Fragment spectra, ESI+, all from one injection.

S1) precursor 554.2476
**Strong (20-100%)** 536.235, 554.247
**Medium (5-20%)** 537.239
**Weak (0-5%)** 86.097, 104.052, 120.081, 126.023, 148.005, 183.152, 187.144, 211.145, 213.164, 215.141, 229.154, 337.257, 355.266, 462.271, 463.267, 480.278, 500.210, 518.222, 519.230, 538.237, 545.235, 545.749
Precursor loses H2O to 536.235. RT = 242 s

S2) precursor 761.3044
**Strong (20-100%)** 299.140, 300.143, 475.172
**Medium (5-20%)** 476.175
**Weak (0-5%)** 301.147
[M+H]+ of C39H44N4O12; a weak lead is Bilirubin glucuronide, C=CC1=C(C)C(=Cc2[nH]c(Cc3[nH]c(C=C4NC(=O)C(C)=C4C=C)c(C)c3CCC(=O)O)c(CCC(=O)OC3OC(C(=O)O)C(O)C(O)C3O)c2C)NC1=O or something close to it. (p = 0.53). RT = 328 s.
Ranked candidates for C39H44N4O12 [M+H]+: 23% Bilirubin glucuronide, C=CC1=C(C)C(=Cc2[nH]c(Cc3[nH]c(C=C4NC(=O)C(C)=C4C=C)c(C)c3CCC(=O)O)c(CCC(=O)OC3OC(C(=O)O)C(O)C(O)C3O)c2C)NC1=O; 21% mono(glucosyluronic acid)bilirubin, C=CC1=C(C)C(=Cc2[nH]c(Cc3[nH]c(C=C4NC(=O)C(C)=C4C=C)c(C)c3CCC(=O)OC3OC(C(=O)O)C(O)C(O)C3O)c(CCC(=O)O)c2C)NC1=O; 3% C=CC1=C(C)C(=Cc2[nH]c(Cc3[nH]c(C=C4NC(=O)C(C)=C4C=C)c(C)c3CCC(=O)O)c(CCC(=O)OC3C(O)C(O)OC(C(=O)O)C3O)c2C)NC1=O; 3% C=CC1=C(C)C(=Cc2[nH]c(Cc3[nH]c(C=C4NC(=O)C(C)=C4C=C)c(C)c3CCC(=O)O)c(CCC(=O)OC3C(O)OC(C(=O)O)C(O)C3O)c2C)NC1=O; 50% not listed
Assigned peaks: m/z 299.140 C17H19N2O3+

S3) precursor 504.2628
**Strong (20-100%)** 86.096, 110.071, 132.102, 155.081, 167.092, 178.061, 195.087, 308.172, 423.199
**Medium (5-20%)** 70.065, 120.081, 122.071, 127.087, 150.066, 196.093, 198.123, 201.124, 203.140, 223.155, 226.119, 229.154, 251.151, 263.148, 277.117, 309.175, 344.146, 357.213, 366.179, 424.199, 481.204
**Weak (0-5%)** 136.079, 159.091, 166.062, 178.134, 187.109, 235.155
Low-mass fragments fit 167.092 C7H11N4O+, 155.081 C7H11N2O2+, 132.102 C6H14NO2+, 110.071 C5H8N3+, 86.096 C5H12N+, 70.065 C4H8N+. RT = 207 s

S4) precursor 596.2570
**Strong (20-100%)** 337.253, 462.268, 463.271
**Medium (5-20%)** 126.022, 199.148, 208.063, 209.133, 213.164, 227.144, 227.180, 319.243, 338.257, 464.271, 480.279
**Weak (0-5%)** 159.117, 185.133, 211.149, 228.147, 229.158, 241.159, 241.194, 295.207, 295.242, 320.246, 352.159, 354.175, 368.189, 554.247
[M+H]+ of C26H45NO10S2; a weak lead is 3-Sulfocholyltaurine, CC(CCC(=O)NCCS(=O)(=O)O)C1CCC2C3C(O)CC4CC(OS(=O)(=O)O)CCC4(C)C3CC(O)C12C or something close to it. Likely class: Steroids and steroid derivatives. (p = 0.53). RT = 236 s.
Ranked candidates for C26H45NO10S2 [M+H]+: 40% 3-Sulfocholyltaurine, CC(CCC(=O)NCCS(=O)(=O)O)C1CCC2C3C(O)CC4CC(OS(=O)(=O)O)CCC4(C)C3CC(O)C12C; 13% CC(CCC(=O)NCCS(=O)(=O)O)C1CCC2C3C(OS(=O)(=O)O)CC4CC(O)CCC4(C)C3CC(O)C12C; 6% CC(CCC(=O)NCCS(=O)(=O)O)C1CCC2C3C(OS(=O)(=O)O)C(O)C4CC(O)CCC4(C)C3CCC12C; 41% not listed
Assigned peaks: m/z 337.253 C24H33O+; m/z 319.243 C24H31+; m/z 241.194 C18H25+; m/z 227.180 C17H23+; m/z 227.144 C16H19O+; m/z 213.164 C16H21+; m/z 209.133 C16H17+; m/z 208.063 C7H14NO4S+; m/z 199.148 C15H19+; m/z 126.022 C2H8NO3S+

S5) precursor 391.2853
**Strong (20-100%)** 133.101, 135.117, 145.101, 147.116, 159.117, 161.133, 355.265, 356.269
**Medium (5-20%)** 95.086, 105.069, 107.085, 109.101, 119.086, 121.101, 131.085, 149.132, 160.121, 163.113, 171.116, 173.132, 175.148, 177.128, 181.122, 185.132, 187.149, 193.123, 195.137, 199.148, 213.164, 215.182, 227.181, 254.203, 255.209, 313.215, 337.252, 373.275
Ion C24H39O4+, likely [M+H]+ of C24H38O4; structure open. Likely class: Steroids and steroid derivatives. (p = 0.81). RT = 287 s.
Ranked candidates: 16% CC(CCC(=O)O)C1CCC2C3CC(=O)C4CC(O)CCC4(C)C3CCC12C as [M+H]+; 6% 3beta,7beta-Dihydroxychol-5-en-24-oic Acid, CC(CCC(=O)O)C1CCC2C3C(O)C=C4CC(O)CCC4(C)C3CCC12C as [M+H]+; 4% Muricholic acid, CC(CCC(=O)O)C1CCC2C3C(O)C(O)C4CC(O)CCC4(C)C3CCC12C as [M+H-H2O]+; 4% 12alpha-hydroxy-3-oxo-5beta-cholan-24-oate, CC(CCC(=O)O)C1CCC2C3CCC4CC(=O)CCC4(C)C3CC(O)C12C as [M+H]+; 70% not listed
Assigned peaks: m/z 373.275 C24H37O3+ loss of H2O; m/z 337.252 C24H33O+ loss of 3 H2O; m/z 313.215 C21H29O2+ loss of C3H10O2; m/z 255.209 C19H27+ loss of C5H12O4; m/z 254.203 C19H26+•; m/z 213.164 C16H21+ loss of C8H18O4; m/z 199.148 C15H19+ loss of C9H20O4; m/z 195.137 C12H19O2+ loss of C12H20O2; m/z 185.132 C14H17+; m/z 181.122 C11H17O2+; m/z 177.128 C12H17O+; m/z 175.148 C13H19+; m/z 173.132 C13H17+; m/z 171.116 C13H15+; m/z 161.133 C12H17+; m/z 159.117 C12H15+; m/z 149.132 C11H17+; m/z 147.116 C11H15+; m/z 145.101 C11H13+; m/z 135.117 C10H15+; m/z 133.101 C10H13+; m/z 131.085 C10H11+; m/z 121.101 C9H13+; m/z 119.086 C9H11+; m/z 109.101 C8H13+; m/z 107.085 C8H11+; m/z 105.069 C8H9+; m/z 95.086 C7H11+

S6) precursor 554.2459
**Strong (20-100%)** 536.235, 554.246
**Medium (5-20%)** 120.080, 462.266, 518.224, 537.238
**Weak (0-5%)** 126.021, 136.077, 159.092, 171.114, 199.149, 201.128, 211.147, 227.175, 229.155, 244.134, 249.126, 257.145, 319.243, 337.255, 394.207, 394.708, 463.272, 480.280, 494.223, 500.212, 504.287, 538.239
Precursor loses H2O to 536.235, 2 H2O to 518.224. Low-mass fragments fit 159.092 C10H11N2+. RT = 238 s

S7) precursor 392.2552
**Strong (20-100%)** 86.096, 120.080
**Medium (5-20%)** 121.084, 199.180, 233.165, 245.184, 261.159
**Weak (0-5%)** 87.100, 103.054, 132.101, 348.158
[M+H]+ of C21H33N3O4; a weak lead is Phe-Leu-Ile, CCC(C)C(NC(=O)C(CC(C)C)NC(=O)C(N)Cc1ccccc1)C(=O)O or something close to it. (p = 0.53). RT = 227 s.
Assigned peaks: m/z 261.159 C15H21N2O2+ loss of C6H13NO2; m/z 233.165 C14H21N2O+ loss of C7H13NO3; m/z 199.180 C11H23N2O+ loss of C10H11NO3; m/z 132.101 C6H14NO2+; m/z 86.096 C5H12N+

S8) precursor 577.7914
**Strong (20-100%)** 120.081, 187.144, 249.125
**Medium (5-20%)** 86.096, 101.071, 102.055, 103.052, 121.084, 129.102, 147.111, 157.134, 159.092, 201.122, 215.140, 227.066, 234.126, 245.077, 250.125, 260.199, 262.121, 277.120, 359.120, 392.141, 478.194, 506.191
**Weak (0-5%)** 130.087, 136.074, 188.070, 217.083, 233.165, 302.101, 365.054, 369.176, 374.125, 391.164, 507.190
Low-mass fragments fit 159.092 C10H11N2+, 157.134 C8H17N2O+, 102.055 C4H8NO2+, 101.071 C4H9N2O+, 86.096 C5H12N+. RT = 212 s

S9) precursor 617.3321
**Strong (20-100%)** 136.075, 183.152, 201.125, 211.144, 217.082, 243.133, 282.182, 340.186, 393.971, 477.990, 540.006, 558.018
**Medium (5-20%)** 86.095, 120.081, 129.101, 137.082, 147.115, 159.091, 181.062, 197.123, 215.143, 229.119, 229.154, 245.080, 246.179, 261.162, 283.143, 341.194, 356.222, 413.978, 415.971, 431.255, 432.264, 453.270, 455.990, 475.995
Low-mass fragments fit 159.091 C10H11N2+, 136.075 C8H10NO+. RT = 227 s

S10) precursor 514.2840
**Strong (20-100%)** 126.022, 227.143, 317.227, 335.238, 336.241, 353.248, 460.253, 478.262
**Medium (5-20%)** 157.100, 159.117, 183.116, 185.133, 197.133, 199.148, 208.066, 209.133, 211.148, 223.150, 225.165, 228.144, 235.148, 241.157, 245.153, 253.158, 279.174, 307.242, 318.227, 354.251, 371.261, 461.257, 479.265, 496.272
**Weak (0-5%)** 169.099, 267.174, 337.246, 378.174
Likely 7-oxo-taurodeoxycholate, CC(CCC(=O)NCCS(=O)(=O)O)C1CCC2C3C(=O)CC4CC(O)CCC4(C)C3CC(O)C12C (C26H43NO7S, [M+H]+). Likely class: Steroids and steroid derivatives. (p = 0.70). RT = 246 s.
Ranked candidates for C26H43NO7S [M+H]+: 70% 7-oxo-taurodeoxycholate, CC(CCC(=O)NCCS(=O)(=O)O)C1CCC2C3C(=O)CC4CC(O)CCC4(C)C3CC(O)C12C; 30% not listed
Assigned peaks: m/z 496.272 C26H42NO6S+ loss of H2O; m/z 478.262 C26H40NO5S+ loss of 2 H2O; m/z 371.261 C21H39O3S+ loss of C5H5NO4; m/z 353.248 C24H33O2+ loss of C2H11NO5S; m/z 335.238 C24H31O+ loss of C2H13NO6S; m/z 318.227 C16H32NO5+ loss of C10H12O2S; m/z 307.242 C23H31+; m/z 279.174 C20H23O+; m/z 267.174 C19H23O+; m/z 253.158 C18H21O+; m/z 245.153 C16H21O2+; m/z 241.157 C17H21O+; m/z 235.148 C18H19+; m/z 227.143 C16H19O+; m/z 211.148 C16H19+; m/z 209.133 C16H17+; m/z 199.148 C15H19+; m/z 197.133 C15H17+; m/z 185.133 C14H17+; m/z 183.116 C14H15+; m/z 159.117 C12H15+; m/z 157.100 C12H13+; m/z 126.022 C2H8NO3S+

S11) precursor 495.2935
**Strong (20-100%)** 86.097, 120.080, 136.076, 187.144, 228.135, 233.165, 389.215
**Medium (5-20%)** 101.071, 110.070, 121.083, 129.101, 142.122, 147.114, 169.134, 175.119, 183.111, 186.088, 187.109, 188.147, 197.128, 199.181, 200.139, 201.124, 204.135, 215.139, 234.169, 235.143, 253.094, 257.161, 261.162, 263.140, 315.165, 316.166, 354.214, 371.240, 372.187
Low-mass fragments fit 142.122 C8H16NO+, 136.076 C8H10NO+, 101.071 C4H9N2O+, 86.097 C5H12N+. Candidate ion formulas, none certain: C23H39N6O6+ (92% of fragment height). RT = 215 s

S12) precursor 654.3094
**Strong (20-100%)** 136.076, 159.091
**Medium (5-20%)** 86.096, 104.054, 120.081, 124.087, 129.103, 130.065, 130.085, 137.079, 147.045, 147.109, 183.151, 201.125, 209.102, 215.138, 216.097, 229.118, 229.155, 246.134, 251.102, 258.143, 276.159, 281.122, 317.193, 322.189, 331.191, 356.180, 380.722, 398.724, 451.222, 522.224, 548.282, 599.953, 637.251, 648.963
Low-mass fragments fit 159.091 C10H11N2+, 136.076 C8H10NO+, 130.065 C9H8N+, 86.096 C5H12N+. RT = 213 s

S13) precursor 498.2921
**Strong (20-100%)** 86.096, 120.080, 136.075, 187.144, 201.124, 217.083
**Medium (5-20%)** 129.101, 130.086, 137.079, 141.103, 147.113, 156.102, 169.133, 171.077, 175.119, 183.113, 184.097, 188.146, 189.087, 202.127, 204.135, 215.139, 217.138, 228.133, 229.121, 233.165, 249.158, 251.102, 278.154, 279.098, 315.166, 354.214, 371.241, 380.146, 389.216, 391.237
Best ion formula, uncertain: C26H44NO6S+. A better scan would help confirm this. Some main peaks are unassigned, so the spectrum may be mixed. RT = 216 s

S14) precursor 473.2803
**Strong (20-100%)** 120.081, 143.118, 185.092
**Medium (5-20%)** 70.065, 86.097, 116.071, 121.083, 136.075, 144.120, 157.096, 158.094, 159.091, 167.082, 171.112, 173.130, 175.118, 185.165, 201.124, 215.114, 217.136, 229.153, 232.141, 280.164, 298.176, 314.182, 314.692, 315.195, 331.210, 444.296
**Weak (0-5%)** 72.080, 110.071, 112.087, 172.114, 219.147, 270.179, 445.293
Ion C22H41N4O5S+, likely [M+H]+ of C22H40N4O5S; structure open. A better scan would help confirm this. (p = 0.81). RT = 210 s.
Assigned peaks: m/z 315.195 C20H27O3+ loss of C2H14N4O2S; m/z 314.182 C15H26N2O5+•; m/z 298.176 C14H24N3O4+ loss of C8H17NOS; m/z 280.164 C14H22N3O3+ loss of C8H19NO2S; m/z 229.153 C11H21N2O3+; m/z 217.136 C10H21N2OS+; m/z 215.114 C8H15N4O3+; m/z 185.165 C10H21N2O+; m/z 185.092 C8H13N2O3+; m/z 175.118 C6H15N4O2+; m/z 171.112 C8H15N2O2+; m/z 167.082 C8H11N2O2+; m/z 159.091 C10H11N2+; m/z 157.096 C7H13N2O2+; m/z 143.118 C7H15N2O+; m/z 136.075 C8H10NO+; m/z 116.071 C5H10NO2+; m/z 112.087 C5H10N3+; m/z 86.097 C5H12N+; m/z 72.080 C4H10N+; m/z 70.065 C4H8N+

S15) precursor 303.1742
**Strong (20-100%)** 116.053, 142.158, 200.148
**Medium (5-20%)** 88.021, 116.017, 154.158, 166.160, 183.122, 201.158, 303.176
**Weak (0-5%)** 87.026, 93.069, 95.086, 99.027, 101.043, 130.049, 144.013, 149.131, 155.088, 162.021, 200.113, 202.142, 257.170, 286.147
Ion formula C14H27N2O3S+; adduct and structure open. RT = 305 s

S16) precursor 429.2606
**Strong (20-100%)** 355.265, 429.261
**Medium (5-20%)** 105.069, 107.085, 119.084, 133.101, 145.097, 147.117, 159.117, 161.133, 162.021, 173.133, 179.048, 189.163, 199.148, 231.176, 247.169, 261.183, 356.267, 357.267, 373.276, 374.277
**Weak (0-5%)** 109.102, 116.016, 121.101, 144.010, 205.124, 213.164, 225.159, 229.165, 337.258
Best ion formula, uncertain: C24H38NaO5+. A better scan would help confirm this. RT = 311 s

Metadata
Species: Mus musculus
Acquired on: impact
Preparation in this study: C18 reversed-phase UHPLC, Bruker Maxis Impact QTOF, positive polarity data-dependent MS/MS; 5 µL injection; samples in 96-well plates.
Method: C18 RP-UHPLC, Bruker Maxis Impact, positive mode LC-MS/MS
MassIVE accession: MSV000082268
